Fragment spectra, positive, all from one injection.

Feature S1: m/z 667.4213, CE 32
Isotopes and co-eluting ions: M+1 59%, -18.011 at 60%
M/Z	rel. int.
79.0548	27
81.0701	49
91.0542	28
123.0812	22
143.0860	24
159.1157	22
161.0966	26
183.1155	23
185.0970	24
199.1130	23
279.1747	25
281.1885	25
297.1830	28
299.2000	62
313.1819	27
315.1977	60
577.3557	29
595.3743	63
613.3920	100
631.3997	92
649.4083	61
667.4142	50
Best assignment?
Best ion formula, uncertain: C40H59O8+. Estimated probability 0.79. It comes off at 13.5 min.
Peak formulas, by exact mass: 79.0548: C6H7+; 81.0701: C6H9+; 91.0542: C7H7+; 123.0812: C8H11O+; 143.0860: C11H11+; 161.0966: C11H13O+; 185.0970: C13H13O+; 279.1747: C20H23O+; 299.2000: C20H27O2+; 631.3997: C40H55O6+ (2 H2O lost); 649.4083: C40H57O7+ (H2O lost); 667.4142: C40H59O8+ (precursor)

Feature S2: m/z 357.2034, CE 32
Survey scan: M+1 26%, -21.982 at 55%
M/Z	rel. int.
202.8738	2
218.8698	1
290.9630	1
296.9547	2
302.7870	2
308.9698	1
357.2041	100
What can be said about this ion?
Best ion formula, uncertain: C20H30NaO4+. This scan alone may not settle the call. It comes off at 13.5 min.

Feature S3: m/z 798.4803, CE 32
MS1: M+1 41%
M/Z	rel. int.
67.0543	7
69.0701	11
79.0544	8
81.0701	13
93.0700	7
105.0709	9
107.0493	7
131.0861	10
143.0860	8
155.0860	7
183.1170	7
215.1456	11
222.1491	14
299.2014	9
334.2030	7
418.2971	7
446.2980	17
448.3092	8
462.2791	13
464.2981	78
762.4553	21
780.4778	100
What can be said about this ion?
By mass alone: 155.0860 C12H11+, 143.0860 C11H11+, 131.0861 C10H11+, 107.0493 C7H7O+, 93.0700 C7H9+, 81.0701 C6H9+, 79.0544 C6H7+, 69.0701 C5H9+, 67.0543 C5H7+. It comes off at 13.5 min.

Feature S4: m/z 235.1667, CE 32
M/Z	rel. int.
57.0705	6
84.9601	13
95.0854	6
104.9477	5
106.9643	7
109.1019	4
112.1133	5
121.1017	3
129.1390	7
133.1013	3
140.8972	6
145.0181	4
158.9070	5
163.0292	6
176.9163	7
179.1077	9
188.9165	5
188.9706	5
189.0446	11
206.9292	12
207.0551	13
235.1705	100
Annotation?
By mass alone: 129.1390 C7H17N2+, 95.0854 C7H11+, 57.0705 C4H9+. The spectrum may be mixed. It comes off at 13.5 min.

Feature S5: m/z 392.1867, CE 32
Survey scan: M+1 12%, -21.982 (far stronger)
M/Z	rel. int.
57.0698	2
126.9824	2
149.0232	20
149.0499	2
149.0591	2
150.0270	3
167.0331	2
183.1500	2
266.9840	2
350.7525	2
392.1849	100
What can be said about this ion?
Likely formula C19H31NO4S ([M+Na]+, ion C19H31NNaO4S+). Another ion of the same compound would help confirm this. Estimated probability 0.82. It comes off at 13.5 min.
Peak formulas, by exact mass: 57.0698: C4H9+; 126.9824: C3H4NaO2S+; 149.0232: C8H5O3+; 149.0591: C9H9O2+; 392.1849: C19H31NNaO4S+ (precursor)

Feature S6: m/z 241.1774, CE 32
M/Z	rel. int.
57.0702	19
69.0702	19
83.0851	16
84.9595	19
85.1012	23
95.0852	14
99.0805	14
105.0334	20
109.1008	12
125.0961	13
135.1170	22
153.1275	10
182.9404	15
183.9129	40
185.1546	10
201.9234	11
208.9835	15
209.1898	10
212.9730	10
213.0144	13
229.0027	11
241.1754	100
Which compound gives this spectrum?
By mass alone: 85.1012 C6H13+, 57.0702 C4H9+. The spectrum may be mixed. It comes off at 13.5 min.

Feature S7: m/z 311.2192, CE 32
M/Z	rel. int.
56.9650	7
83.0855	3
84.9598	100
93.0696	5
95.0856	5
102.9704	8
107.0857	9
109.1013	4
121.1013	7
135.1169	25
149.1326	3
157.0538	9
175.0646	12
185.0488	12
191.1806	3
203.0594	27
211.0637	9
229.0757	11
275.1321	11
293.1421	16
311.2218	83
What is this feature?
By mass alone: 107.0857 C8H11+, 95.0856 C7H11+. The spectrum may be mixed. It comes off at 13.5 min.

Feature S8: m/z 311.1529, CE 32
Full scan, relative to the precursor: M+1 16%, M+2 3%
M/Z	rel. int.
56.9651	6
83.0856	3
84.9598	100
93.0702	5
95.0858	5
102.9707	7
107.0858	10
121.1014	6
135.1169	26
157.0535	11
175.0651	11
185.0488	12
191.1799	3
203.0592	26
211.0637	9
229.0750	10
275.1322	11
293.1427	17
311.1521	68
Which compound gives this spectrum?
Neutral losses: H2O to 293.1427, 2 H2O to 275.1322. By mass alone: 135.1169 C10H15+, 121.1014 C9H13+, 107.0858 C8H11+, 95.0858 C7H11+. It comes off at 13.6 min.

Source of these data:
Organism or sample type: Homo sapiens
Acquired on: Thermo Q Exactive HF-X Orbitrap
Study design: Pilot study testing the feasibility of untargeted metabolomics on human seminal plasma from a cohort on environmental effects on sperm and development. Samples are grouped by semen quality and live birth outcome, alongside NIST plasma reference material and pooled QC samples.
This injection: clinical group: low semen quality; material: seminal plasma; birth outcome: Live birth; seminal quality: LSQ
Title: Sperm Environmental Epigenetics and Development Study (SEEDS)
